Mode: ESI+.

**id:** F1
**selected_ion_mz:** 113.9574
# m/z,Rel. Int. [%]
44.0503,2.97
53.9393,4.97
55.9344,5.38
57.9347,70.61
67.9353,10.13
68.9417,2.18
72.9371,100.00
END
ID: Likely inorganic or metal-containing ion. It comes off at 1117 s.

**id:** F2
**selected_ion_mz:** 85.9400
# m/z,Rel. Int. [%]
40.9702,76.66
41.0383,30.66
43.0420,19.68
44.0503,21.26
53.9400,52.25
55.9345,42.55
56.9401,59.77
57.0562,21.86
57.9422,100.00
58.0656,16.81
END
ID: Likely inorganic or metal-containing ion. It comes off at 1142 s.

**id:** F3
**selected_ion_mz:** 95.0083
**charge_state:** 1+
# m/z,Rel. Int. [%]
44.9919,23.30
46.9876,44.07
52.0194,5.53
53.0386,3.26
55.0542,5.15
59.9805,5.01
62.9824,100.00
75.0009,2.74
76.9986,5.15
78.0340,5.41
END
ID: Likely inorganic or metal-containing ion. It comes off at 1135 s.

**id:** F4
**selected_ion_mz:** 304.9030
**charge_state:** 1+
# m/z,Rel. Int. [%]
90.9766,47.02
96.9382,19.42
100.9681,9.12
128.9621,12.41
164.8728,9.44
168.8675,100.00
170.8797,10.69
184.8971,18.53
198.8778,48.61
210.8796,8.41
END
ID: Likely inorganic or metal-containing ion. It comes off at 1107 s.

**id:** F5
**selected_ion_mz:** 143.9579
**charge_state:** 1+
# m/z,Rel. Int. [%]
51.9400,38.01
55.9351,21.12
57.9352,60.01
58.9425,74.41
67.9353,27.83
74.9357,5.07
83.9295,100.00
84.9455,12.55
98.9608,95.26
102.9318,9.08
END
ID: Likely inorganic or metal-containing ion. It comes off at 1114 s.

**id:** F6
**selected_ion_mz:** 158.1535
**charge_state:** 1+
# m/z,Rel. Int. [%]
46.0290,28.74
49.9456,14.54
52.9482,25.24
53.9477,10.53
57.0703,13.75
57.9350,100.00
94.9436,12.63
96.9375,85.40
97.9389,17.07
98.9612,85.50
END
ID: Best ion formula, uncertain: C9H20NO+. This spectrum alone may not be enough to confirm it. Much of the strong signal is not assigned to this ion. It comes off at 1109 s.

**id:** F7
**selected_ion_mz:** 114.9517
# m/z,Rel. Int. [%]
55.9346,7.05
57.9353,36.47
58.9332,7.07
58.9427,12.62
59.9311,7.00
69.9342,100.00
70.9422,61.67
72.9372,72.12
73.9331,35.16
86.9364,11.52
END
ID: Likely inorganic or metal-containing ion. It comes off at 1140 s.

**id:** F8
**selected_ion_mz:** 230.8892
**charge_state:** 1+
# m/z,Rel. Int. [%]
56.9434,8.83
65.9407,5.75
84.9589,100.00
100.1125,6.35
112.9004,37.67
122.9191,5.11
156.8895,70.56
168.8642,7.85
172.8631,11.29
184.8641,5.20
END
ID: Likely inorganic or metal-containing ion. It comes off at 1123 s.

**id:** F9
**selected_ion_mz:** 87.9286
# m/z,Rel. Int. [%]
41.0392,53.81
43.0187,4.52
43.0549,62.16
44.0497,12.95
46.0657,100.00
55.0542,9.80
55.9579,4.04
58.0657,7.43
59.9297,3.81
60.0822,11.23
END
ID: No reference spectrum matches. No confident formula. It comes off at 1112 s.

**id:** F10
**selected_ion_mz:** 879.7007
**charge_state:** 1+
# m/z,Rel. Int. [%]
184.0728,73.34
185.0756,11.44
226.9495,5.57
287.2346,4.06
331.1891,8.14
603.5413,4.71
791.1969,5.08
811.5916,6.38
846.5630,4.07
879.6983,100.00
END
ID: A weak lead: PC O-44:5, C52H96NO7P, [M+H]+. What was isolated is the M+1 isotope of that ion. It comes off at 1098 s.

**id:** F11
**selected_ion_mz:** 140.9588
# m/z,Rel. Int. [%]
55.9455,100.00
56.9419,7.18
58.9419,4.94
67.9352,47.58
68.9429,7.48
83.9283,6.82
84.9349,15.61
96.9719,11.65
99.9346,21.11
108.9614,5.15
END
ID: Likely inorganic or metal-containing ion. It comes off at 1127 s.

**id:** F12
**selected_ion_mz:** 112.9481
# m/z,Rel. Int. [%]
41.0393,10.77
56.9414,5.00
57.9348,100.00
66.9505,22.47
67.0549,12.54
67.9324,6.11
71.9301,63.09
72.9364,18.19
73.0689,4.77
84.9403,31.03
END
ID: Likely inorganic or metal-containing ion. It comes off at 1103 s.

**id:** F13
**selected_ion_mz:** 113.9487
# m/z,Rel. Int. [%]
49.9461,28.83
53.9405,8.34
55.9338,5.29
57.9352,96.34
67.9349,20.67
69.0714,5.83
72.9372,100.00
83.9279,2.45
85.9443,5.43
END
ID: Likely inorganic or metal-containing ion. It comes off at 1107 s.

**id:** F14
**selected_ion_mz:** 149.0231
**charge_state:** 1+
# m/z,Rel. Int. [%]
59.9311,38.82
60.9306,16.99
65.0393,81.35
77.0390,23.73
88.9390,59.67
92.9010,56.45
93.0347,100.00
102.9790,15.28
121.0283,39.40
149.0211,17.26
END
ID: The ion is C8H5O3+. It comes off at 1125 s.

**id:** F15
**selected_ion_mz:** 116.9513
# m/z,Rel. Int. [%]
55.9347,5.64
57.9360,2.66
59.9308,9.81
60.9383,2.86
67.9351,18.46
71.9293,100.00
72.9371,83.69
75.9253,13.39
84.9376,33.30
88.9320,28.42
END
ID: Likely inorganic or metal-containing ion. It comes off at 1121 s.

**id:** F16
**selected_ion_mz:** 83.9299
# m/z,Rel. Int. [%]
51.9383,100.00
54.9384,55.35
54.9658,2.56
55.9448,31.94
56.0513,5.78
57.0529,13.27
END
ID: Likely inorganic or metal-containing ion. It comes off at 1091 s.

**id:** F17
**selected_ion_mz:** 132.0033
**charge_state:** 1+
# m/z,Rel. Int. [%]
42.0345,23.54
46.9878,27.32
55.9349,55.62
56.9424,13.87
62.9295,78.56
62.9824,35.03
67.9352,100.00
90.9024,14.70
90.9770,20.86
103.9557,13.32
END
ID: Likely inorganic or metal-containing ion. It comes off at 1136 s.

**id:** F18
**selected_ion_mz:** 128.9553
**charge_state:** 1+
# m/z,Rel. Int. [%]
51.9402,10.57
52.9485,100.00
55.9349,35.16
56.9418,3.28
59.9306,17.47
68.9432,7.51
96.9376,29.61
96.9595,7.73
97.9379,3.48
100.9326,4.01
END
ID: Likely inorganic or metal-containing ion. It comes off at 1086 s.

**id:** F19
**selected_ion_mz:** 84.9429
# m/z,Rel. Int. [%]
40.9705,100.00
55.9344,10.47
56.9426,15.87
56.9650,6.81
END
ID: Likely inorganic or metal-containing ion. It comes off at 1118 s.

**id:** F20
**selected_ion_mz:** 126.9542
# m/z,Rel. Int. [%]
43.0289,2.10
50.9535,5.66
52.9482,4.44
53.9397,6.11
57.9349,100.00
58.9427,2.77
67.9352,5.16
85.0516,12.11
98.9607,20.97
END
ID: Likely inorganic or metal-containing ion. It comes off at 1099 s.

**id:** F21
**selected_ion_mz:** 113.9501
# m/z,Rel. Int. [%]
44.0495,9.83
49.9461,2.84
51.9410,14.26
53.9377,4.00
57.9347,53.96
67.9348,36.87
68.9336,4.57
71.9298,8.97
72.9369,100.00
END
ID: Likely inorganic or metal-containing ion. It comes off at 1102 s.

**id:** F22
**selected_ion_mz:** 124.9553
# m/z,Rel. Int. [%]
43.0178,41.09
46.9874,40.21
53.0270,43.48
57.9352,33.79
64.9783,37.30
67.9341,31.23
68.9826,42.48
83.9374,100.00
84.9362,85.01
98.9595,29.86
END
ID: Likely inorganic or metal-containing ion. It comes off at 1123 s.

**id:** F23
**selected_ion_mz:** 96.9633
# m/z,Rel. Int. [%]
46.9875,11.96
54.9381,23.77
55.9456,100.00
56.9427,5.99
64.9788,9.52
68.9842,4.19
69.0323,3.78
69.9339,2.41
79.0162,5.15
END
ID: Likely inorganic or metal-containing ion. It comes off at 1141 s.

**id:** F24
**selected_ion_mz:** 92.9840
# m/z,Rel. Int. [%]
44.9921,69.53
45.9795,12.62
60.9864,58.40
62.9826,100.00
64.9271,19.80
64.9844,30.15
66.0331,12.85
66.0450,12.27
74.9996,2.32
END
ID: Likely inorganic or metal-containing ion. It comes off at 1137 s.

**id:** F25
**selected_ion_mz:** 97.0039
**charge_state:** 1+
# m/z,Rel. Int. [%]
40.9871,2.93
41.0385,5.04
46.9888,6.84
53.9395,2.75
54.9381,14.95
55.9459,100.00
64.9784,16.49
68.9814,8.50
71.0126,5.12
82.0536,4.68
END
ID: Likely inorganic or metal-containing ion. It comes off at 1130 s.

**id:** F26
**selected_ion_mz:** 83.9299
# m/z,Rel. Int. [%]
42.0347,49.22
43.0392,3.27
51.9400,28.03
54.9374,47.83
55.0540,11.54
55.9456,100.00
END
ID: Likely inorganic or metal-containing ion. It comes off at 1126 s.

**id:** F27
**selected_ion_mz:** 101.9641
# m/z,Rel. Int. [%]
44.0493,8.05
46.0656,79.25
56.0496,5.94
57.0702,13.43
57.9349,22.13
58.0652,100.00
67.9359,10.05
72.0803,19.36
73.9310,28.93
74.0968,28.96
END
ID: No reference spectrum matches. No confident formula. It comes off at 1117 s.

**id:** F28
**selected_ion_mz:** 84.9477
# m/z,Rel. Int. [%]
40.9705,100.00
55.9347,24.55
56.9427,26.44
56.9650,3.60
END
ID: Likely inorganic or metal-containing ion. It comes off at 1131 s.

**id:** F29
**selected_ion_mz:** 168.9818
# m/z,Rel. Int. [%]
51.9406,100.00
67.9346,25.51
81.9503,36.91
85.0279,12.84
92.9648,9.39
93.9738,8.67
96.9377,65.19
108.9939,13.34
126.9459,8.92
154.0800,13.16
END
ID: Likely inorganic or metal-containing ion. It comes off at 1115 s.

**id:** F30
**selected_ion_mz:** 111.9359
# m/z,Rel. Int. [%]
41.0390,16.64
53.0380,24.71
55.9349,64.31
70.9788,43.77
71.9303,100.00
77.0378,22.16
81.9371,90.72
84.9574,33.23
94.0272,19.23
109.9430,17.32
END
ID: Likely inorganic or metal-containing ion. It comes off at 1113 s.

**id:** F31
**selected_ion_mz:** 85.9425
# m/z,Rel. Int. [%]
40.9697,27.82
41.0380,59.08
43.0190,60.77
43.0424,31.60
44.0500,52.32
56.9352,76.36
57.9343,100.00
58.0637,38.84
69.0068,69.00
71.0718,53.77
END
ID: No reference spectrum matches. No confident formula. It comes off at 1104 s.

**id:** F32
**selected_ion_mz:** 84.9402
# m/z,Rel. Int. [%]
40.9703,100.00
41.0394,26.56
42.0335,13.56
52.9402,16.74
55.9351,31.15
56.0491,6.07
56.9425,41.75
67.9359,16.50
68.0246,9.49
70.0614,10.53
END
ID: Likely inorganic or metal-containing ion. It comes off at 1090 s.

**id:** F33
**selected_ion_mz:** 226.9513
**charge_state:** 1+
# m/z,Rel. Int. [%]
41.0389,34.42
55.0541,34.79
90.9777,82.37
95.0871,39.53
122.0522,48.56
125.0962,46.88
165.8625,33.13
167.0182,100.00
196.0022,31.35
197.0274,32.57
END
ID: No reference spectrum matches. No confident formula. It comes off at 1113 s.

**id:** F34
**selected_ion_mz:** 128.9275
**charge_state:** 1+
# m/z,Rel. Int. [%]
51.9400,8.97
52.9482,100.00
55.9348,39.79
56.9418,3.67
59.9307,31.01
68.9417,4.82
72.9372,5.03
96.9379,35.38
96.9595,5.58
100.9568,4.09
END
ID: Likely inorganic or metal-containing ion. It comes off at 1101 s.

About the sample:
Species: Homo sapiens
MS platform: 6545 Q-TOF LC/MS
This injection: method: reversed-phase LC; dose: 5 uL injection
Data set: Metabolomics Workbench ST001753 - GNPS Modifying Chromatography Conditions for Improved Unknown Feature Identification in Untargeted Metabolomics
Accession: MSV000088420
